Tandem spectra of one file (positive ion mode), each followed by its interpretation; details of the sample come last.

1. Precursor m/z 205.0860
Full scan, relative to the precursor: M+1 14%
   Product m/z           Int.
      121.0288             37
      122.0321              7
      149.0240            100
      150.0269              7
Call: Ion formula C12H13O3+; adduct and structure open. A better scan would help confirm this. tR 1.3 min. CE 20.
Peaks: m/z 149.0240 C8H5O3+ loss of C4H8; m/z 121.0288 C7H5O2+ loss of C5H8O
Ranked candidates for C12H14O4 [M+H-H2O]+: 0.38 Monobutyl phthalate, CCCCOC(=O)c1ccccc1C(=O)O; 0.62 not listed

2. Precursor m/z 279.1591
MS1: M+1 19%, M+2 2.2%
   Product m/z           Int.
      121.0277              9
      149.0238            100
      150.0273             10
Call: C16H23O4+; most likely C16H22O4 as [M+H]+. No structure assigned. tR 1.3 min. CE 20.
Peaks: m/z 149.0238 C8H5O3+; m/z 121.0277 C7H5O2+
Ranked candidates for C16H22O4 [M+H]+: 0.41 Dibutyl phthalate, CCCCOC(=O)c1ccccc1C(=O)OCCCC; 0.08 Diisobutyl phthalate, CC(C)COC(=O)c1ccccc1C(=O)OCC(C)C; 0.04 Octyl hydrogen phthalate, CCCCCCCCOC(=O)c1ccccc1C(=O)O; 0.47 not listed

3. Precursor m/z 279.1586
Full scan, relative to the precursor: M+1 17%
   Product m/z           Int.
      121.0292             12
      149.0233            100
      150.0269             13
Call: C16H23O4+; most likely C16H22O4 as [M+H]+. No structure assigned. tR 1.3 min. CE 20.
Peaks: m/z 149.0233 C8H5O3+; m/z 121.0292 C7H5O2+
Ranked candidates for C16H22O4 [M+H]+: 0.30 Dibutyl phthalate, CCCCOC(=O)c1ccccc1C(=O)OCCCC; 0.15 Diisobutyl phthalate, CC(C)COC(=O)c1ccccc1C(=O)OCC(C)C; 0.03 MEHP, CCCCC(CC)COC(=O)c1ccccc1C(=O)O; 0.52 not listed

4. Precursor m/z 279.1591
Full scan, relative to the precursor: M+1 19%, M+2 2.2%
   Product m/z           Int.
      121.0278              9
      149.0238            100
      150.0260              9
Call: C16H23O4+; most likely C16H22O4 as [M+H]+. No structure assigned. tR 1.3 min. CE 20.
Peaks: m/z 149.0238 C8H5O3+; m/z 121.0278 C7H5O2+
Ranked candidates for C16H22O4 [M+H]+: 0.30 Dibutyl phthalate, CCCCOC(=O)c1ccccc1C(=O)OCCCC; 0.09 Diisobutyl phthalate, CC(C)COC(=O)c1ccccc1C(=O)OCC(C)C; 0.05 Octyl hydrogen phthalate, CCCCCCCCOC(=O)c1ccccc1C(=O)O; 0.56 not listed

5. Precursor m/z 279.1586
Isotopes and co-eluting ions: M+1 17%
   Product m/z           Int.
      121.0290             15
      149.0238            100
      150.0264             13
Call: C16H23O4+; most likely C16H22O4 as [M+H]+. No structure assigned. Class: Benzene and substituted derivatives. tR 1.3 min. CE 20.
Peaks: m/z 149.0238 C8H5O3+; m/z 121.0290 C7H5O2+
Ranked candidates for C16H22O4 [M+H]+: 0.30 Dibutyl phthalate, CCCCOC(=O)c1ccccc1C(=O)OCCCC; 0.04 Diisobutyl phthalate, CC(C)COC(=O)c1ccccc1C(=O)OCC(C)C; 0.66 not listed

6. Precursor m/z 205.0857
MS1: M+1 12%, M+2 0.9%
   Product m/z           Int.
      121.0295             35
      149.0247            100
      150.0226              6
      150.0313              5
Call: Ion formula C12H13O3+; adduct and structure open. A better scan would help confirm this. tR 1.3 min. CE 20.

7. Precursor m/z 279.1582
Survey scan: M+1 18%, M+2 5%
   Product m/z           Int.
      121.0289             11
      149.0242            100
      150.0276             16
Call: C16H23O4+; most likely C16H22O4 as [M+H]+. No structure assigned. tR 1.3 min. CE 20.
Peaks: m/z 149.0242 C8H5O3+; m/z 121.0289 C7H5O2+
Ranked candidates for C16H22O4 [M+H]+: 0.30 Dibutyl phthalate, CCCCOC(=O)c1ccccc1C(=O)OCCCC; 0.15 Diisobutyl phthalate, CC(C)COC(=O)c1ccccc1C(=O)OCC(C)C; 0.03 MEHP, CCCCC(CC)COC(=O)c1ccccc1C(=O)O; 0.52 not listed

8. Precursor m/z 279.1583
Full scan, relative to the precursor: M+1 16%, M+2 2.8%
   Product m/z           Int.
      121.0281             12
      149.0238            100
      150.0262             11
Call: C16H23O4+; most likely C16H22O4 as [M+H]+. No structure assigned. Class: Benzene and substituted derivatives. tR 1.3 min. CE 20.
Peaks: m/z 149.0238 C8H5O3+; m/z 121.0281 C7H5O2+
Ranked candidates for C16H22O4 [M+H]+: 0.30 Dibutyl phthalate, CCCCOC(=O)c1ccccc1C(=O)OCCCC; 0.15 Diisobutyl phthalate, CC(C)COC(=O)c1ccccc1C(=O)OCC(C)C; 0.03 MEHP, CCCCC(CC)COC(=O)c1ccccc1C(=O)O; 0.52 not listed

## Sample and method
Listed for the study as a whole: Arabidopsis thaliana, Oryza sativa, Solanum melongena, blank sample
Acquired on: Waters XEVO-G2QTOF
Title: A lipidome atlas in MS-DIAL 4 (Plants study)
